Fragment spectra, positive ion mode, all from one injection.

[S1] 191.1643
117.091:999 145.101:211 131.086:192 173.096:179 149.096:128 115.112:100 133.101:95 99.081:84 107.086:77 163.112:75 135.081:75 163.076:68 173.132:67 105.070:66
C10H23O3+; most likely C10H22O3 as [M+H]+. No structure assigned. Estimated probability 0.90. Eluted at 6.9 min.
Fragment ions: 99.081 C6H11O+ (loss of C4H12O2); 107.086 C8H11+ (loss of C2H12O3); 115.112 C7H15O+ (loss of C3H8O2); 117.091 C6H13O2+ (loss of C4H10O)

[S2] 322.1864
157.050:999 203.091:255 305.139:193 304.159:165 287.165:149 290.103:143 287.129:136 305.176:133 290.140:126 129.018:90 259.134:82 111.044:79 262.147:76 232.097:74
C14H28NO7+; most likely C14H24O7 as [M+NH4]+. No structure assigned. Estimated probability 0.84. Eluted at 7.0 min.
Fragment ions: 111.044 C6H7O2+; 129.018 C5H5O4+; 157.050 C7H9O4+; 203.091 C9H15O5+

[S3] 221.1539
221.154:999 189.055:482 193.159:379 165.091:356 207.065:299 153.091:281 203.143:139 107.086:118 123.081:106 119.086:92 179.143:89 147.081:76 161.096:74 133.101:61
Composition C14H21O2+; not identified further. Estimated probability 1.00. Eluted at 7.0 min.
Fragment ions: 107.086 C8H11+; 119.086 C9H11+; 123.081 C8H11O+ (loss of C6H10O); 133.101 C10H13+ (loss of C4H8O2); 147.081 C10H11O+ (loss of C4H10O); 153.091 C9H13O2+ (loss of C5H8); 161.096 C11H13O+ (loss of C3H8O); 165.091 C10H13O2+ (loss of C4H8); 179.143 C12H19O+ (loss of C2H2O); 193.159 C13H21O+ (loss of CO); 203.143 C14H19O+ (loss of H2O); 221.154 precursor

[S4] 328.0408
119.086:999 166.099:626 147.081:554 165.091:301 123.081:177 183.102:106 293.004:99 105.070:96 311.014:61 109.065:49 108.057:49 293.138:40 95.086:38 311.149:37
Low-mass fragments fit 123.081 C8H11O+, 119.086 C9H11+, 105.070 C8H9+. Tentative formulas, best first: C14H15ClNO4S+ (87% of fragment height). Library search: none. Eluted at 7.0 min.

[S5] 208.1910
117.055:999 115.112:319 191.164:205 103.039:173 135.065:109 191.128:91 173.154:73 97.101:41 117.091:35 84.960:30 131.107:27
C10H26NO3+; most likely C10H22O3 as [M+NH4]+. No structure assigned. Some main peaks are unassigned, so the spectrum may be mixed. Eluted at 7.1 min.

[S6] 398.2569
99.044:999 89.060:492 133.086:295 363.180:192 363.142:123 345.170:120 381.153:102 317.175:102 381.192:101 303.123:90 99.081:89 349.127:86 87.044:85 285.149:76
Low-mass fragments fit 133.086 C6H13O3+, 99.081 C6H11O+, 99.044 C5H7O2+, 89.060 C4H9O2+, 87.044 C4H7O2+. Often a marker: 133.086 (polyethylene glycol unit), 89.060 (polyethylene glycol unit); isomers are possible. Tentative formulas, best first: C18H40NO6S+ (45% of fragment height). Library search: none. Eluted at 7.1 min.

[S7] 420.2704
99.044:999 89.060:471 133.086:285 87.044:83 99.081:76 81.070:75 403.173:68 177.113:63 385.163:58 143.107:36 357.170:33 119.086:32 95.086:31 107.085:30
Low-mass fragments fit 133.086 C6H13O3+, 99.081 C6H11O+, 99.044 C5H7O2+, 89.060 C4H9O2+, 87.044 C4H7O2+, 81.070 C6H9+. Often a marker: 133.086 (polyethylene glycol unit), 89.060 (polyethylene glycol unit); isomers are possible. Tentative formulas, best first: C19H38N3O7+ (82% of fragment height). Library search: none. Eluted at 7.2 min.

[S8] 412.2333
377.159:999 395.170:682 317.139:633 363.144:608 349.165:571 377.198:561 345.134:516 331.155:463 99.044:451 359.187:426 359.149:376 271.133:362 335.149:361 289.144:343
C21H34NO7+; most likely C21H30O7 as [M+NH4]+. No structure assigned. Estimated probability 0.97. Eluted at 7.2 min.
Fragment ions: 99.044 C5H7O2+; 317.139 C18H21O5+ (loss of C3H13NO2); 331.155 C19H23O5+ (loss of C2H11NO2); 335.149 C18H23O6+ (loss of C3H11NO); 349.165 C19H25O6+ (loss of C2H9NO); 359.187 C21H27O5+ (loss of 2 H2O + NH3)

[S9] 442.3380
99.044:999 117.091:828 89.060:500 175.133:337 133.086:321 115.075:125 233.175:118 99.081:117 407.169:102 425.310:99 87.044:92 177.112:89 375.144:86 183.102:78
[M+NH4]+ of C21H44O8; a weak lead is PPG (7), CC(O)COC(C)COC(C)COC(C)COC(C)COC(C)COC(C)CO or something close to it. Estimated probability 0.56. Eluted at 7.2 min.
Possible structures for C21H44O8 [M+NH4]+ (probability): PPG (7), CC(O)COC(C)COC(C)COC(C)COC(C)COC(C)COC(C)CO 8%; OCCCOCCCOCCCOCCCOCCCOCCCOCCCO 3%; none of these 89%
Fragment ions: 87.044 C4H7O2+; 89.060 C4H9O2+; 99.044 C5H7O2+; 99.081 C6H11O+; 115.075 C6H11O2+; 117.091 C6H13O2+; 133.086 C6H13O3+; 175.133 C9H19O3+; 177.112 C8H17O4+; 183.102 C10H15O3+; 233.175 C12H25O4+; 425.310 C21H45O8+ (loss of NH3)

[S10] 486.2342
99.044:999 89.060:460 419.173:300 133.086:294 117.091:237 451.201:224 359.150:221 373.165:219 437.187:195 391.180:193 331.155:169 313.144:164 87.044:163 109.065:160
C23H36NO10+; most likely C23H32O10 as [M+NH4]+. No structure assigned. Estimated probability 0.85. Eluted at 7.3 min.
Fragment ions: 87.044 C4H7O2+; 89.060 C4H9O2+; 99.044 C5H7O2+; 109.065 C7H9O+; 117.091 C6H13O2+; 133.086 C6H13O3+; 359.150 C20H23O6+; 373.165 C21H25O6+

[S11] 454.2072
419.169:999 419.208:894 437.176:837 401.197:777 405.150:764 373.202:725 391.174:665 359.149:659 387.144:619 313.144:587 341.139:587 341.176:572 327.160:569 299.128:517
C22H32NO9+; most likely C22H28O9 as [M+NH4]+. No structure assigned. Estimated probability 0.95. Eluted at 7.3 min.
Fragment ions: 313.144 C19H21O4+; 327.160 C20H23O4+; 341.139 C20H21O5+; 341.176 C21H25O4+; 359.149 C20H23O6+ (loss of C2H9NO3); 387.144 C21H23O7+ (loss of CH9NO2)

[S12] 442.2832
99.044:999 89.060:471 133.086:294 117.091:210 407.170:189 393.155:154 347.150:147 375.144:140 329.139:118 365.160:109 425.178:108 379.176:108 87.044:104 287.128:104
Low-mass fragments fit 133.086 C6H13O3+, 117.091 C6H13O2+, 99.044 C5H7O2+, 89.060 C4H9O2+, 87.044 C4H7O2+. Often a marker: 133.086 (polyethylene glycol unit), 89.060 (polyethylene glycol unit); isomers are possible. No formula scored well. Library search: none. Eluted at 7.3 min.

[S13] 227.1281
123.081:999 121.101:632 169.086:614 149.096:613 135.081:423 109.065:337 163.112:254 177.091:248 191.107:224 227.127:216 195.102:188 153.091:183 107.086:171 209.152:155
C12H19O4+; most likely C12H18O4 as [M+H]+. No structure assigned. Estimated probability 0.84. Eluted at 7.3 min.
Fragment ions: 107.086 C8H11+; 109.065 C7H9O+; 121.101 C9H13+; 123.081 C8H11O+; 135.081 C9H11O+ (loss of C3H8O3); 149.096 C10H13O+ (loss of C2H6O3); 153.091 C9H13O2+ (loss of C3H6O2); 163.112 C11H15O+ (loss of CH2O2 + H2O); 169.086 C9H13O3+ (loss of C3H6O); 177.091 C11H13O2+ (loss of CH6O2); 191.107 C12H15O2+ (loss of 2 H2O); 195.102 C11H15O3+ (loss of CH4O); 227.127 precursor

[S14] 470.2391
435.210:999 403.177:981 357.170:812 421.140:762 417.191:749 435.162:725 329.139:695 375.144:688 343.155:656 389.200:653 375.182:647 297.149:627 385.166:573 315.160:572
C23H36NO9+; most likely C23H32O9 as [M+NH4]+. No structure assigned. Eluted at 7.3 min.

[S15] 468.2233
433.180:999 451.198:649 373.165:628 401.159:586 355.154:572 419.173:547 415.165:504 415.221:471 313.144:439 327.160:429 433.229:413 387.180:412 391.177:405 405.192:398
Composition C23H34NO9+; not identified further. Estimated probability 1.00. Eluted at 7.3 min.
Fragment ions: 327.160 C20H23O4+; 355.154 C21H23O5+; 373.165 C21H25O6+ (loss of C2H9NO3); 387.180 C22H27O6+ (loss of CH7NO3); 405.192 C22H29O7+ (loss of CH5NO2); 415.221 C20H33NO8+•; 451.198 C23H31O9+ (loss of NH3)

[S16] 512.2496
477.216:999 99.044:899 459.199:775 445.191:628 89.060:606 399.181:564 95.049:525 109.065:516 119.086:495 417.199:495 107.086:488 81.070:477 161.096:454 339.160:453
Composition C25H38NO10+; not identified further. Estimated probability 0.99. Eluted at 7.4 min.
Fragment ions: 81.070 C6H9+; 89.060 C4H9O2+; 95.049 C6H7O+; 99.044 C5H7O2+; 107.086 C8H11+; 109.065 C7H9O+; 119.086 C9H11+; 161.096 C11H13O+; 399.181 C23H27O6+; 417.199 C19H31NO9+•

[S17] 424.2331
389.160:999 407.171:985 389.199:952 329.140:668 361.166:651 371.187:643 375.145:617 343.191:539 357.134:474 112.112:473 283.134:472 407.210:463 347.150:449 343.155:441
Composition C22H34NO7+; not identified further. Eluted at 7.4 min.

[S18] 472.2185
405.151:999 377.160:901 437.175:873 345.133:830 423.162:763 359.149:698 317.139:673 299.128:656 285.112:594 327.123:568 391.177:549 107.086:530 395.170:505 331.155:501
Composition C22H34NO10+; not identified further. Estimated probability 1.00. Eluted at 7.4 min.
Fragment ions: 107.086 C8H11+; 327.123 C19H19O5+; 331.155 C19H23O5+; 345.133 C19H21O6+; 359.149 C20H23O6+; 377.160 C20H25O7+ (loss of C2H9NO3); 391.177 C21H27O7+ (loss of CH7NO3); 395.170 C20H27O8+ (loss of C2H7NO2)

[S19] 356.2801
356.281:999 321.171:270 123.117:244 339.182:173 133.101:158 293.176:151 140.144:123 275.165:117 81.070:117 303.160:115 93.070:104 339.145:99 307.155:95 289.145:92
Best ion formula, uncertain: C20H38NO4+. A better scan would help confirm this. Eluted at 7.5 min.

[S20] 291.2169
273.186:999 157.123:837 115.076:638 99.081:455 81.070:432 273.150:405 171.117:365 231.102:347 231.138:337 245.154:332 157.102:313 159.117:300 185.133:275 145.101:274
Best ion formula, uncertain: C15H31O5+. A better scan would help confirm this. Estimated probability 0.74. Eluted at 7.6 min.
Fragment ions: 81.070 C6H9+; 99.081 C6H11O+; 115.076 C6H11O2+; 145.101 C11H13+; 157.102 C12H13+; 157.123 C9H17O2+; 159.117 C12H15+

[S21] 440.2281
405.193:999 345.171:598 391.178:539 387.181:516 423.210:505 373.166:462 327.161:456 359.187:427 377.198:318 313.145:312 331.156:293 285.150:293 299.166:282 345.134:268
C22H34NO8+; most likely C22H30O8 as [M+NH4]+. No structure assigned. Eluted at 7.6 min.

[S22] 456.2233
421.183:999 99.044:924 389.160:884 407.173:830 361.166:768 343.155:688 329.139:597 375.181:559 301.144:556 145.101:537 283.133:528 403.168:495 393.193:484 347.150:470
Composition C22H34NO9+; not identified further. Estimated probability 1.00. Eluted at 7.6 min.
Fragment ions: 99.044 C5H7O2+; 145.101 C11H13+; 329.139 C19H21O5+; 343.155 C20H23O5+; 347.150 C19H23O6+; 361.166 C20H25O6+ (loss of C2H9NO3); 375.181 C21H27O6+ (loss of CH7NO3); 389.160 C21H25O7+ (loss of CH9NO2)

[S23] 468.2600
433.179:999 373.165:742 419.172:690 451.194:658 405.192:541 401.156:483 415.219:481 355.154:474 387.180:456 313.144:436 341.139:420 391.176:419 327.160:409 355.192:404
C24H38NO8+; most likely C24H34O8 as [M+NH4]+. No structure assigned. Estimated probability 0.94. Eluted at 7.6 min.
Fragment ions: 355.154 C21H23O5+; 355.192 C22H27O4+; 373.165 C21H25O6+ (loss of C3H13NO2); 387.180 C22H27O6+ (loss of C2H11NO2); 391.176 C21H27O7+ (loss of C3H11NO); 405.192 C22H29O7+ (loss of C2H9NO)

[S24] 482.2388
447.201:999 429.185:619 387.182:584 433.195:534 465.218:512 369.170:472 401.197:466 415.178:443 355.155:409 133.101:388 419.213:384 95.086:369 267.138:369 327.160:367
C24H36NO9+; most likely C24H32O9 as [M+NH4]+. No structure assigned. Estimated probability 0.89. Eluted at 7.7 min.
Fragment ions: 95.086 C7H11+; 133.101 C10H13+; 355.155 C21H23O5+; 369.170 C22H25O5+; 401.197 C23H29O6+ (loss of CH7NO3); 447.201 C24H31O8+ (loss of H2O + NH3)

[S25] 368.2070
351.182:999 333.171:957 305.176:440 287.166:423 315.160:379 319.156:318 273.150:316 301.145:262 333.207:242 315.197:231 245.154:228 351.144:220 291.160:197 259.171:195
C19H30NO6+; most likely C19H26O6 as [M+NH4]+. No structure assigned. Estimated probability 0.97. Eluted at 7.7 min.
Fragment ions: 245.154 C16H21O2+; 259.171 C17H23O2+; 273.150 C17H21O3+ (loss of C2H9NO3); 287.166 C18H23O3+ (loss of CH7NO3); 291.160 C17H23O4+ (loss of C2H7NO2); 315.160 C19H23O4+ (loss of 2 H2O + NH3); 333.171 C19H25O5+ (loss of H2O + NH3)

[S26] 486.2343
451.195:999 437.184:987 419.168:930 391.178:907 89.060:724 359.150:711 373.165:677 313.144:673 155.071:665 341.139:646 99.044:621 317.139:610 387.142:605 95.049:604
C23H36NO10+; most likely C23H32O10 as [M+NH4]+. No structure assigned. Estimated probability 0.95. Eluted at 7.7 min.
Fragment ions: 89.060 C4H9O2+; 95.049 C6H7O+; 99.044 C5H7O2+; 155.071 C8H11O3+; 341.139 C20H21O5+; 359.150 C20H23O6+; 373.165 C21H25O6+

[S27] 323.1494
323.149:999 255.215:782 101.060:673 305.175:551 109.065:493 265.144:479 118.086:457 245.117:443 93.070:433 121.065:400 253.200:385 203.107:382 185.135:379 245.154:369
C17H23O6+; most likely C17H22O6 as [M+H]+. No structure assigned. Estimated probability 0.72. Eluted at 7.7 min.
Fragment ions: 93.070 C7H9+; 101.060 C5H9O2+; 109.065 C7H9O+; 121.065 C8H9O+; 203.107 C13H15O2+; 245.117 C15H17O3+ (loss of C2H6O3); 245.154 C16H21O2+ (loss of CH2O4); 265.144 C15H21O4+ (loss of C2H2O2); 323.149 precursor

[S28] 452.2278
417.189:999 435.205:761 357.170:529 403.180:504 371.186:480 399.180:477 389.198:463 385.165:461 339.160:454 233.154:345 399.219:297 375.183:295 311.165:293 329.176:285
C23H34NO8+; most likely C23H30O8 as [M+NH4]+. No structure assigned. Estimated probability 0.98. Eluted at 7.7 min.
Fragment ions: 233.154 C15H21O2+; 311.165 C20H23O3+; 329.176 C20H25O4+; 339.160 C21H23O4+; 357.170 C21H25O5+ (loss of C2H9NO3); 371.186 C22H27O5+ (loss of CH7NO3); 385.165 C22H25O6+ (loss of CH9NO2); 399.180 C23H27O6+ (loss of 2 H2O + NH3)

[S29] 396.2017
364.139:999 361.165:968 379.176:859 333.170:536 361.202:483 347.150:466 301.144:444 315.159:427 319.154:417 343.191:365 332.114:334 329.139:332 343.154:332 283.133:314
Composition C20H30NO7+; not identified further. Estimated probability 1.00. Eluted at 7.7 min.
Fragment ions: 283.133 C18H19O3+; 301.144 C18H21O4+ (loss of C2H9NO3); 315.159 C19H23O4+ (loss of CH7NO3); 319.154 C18H23O5+ (loss of C2H7NO2); 329.139 C19H21O5+ (loss of CH9NO2); 333.170 C19H25O5+ (loss of CH5NO2); 343.154 C20H23O5+ (loss of 2 H2O + NH3); 347.150 C19H23O6+ (loss of CH7NO); 361.165 C20H25O6+ (loss of H2O + NH3); 379.176 C20H27O7+ (loss of NH3)

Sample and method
Source given for the study: environmental samples
Acquired on: Q Exactive
Study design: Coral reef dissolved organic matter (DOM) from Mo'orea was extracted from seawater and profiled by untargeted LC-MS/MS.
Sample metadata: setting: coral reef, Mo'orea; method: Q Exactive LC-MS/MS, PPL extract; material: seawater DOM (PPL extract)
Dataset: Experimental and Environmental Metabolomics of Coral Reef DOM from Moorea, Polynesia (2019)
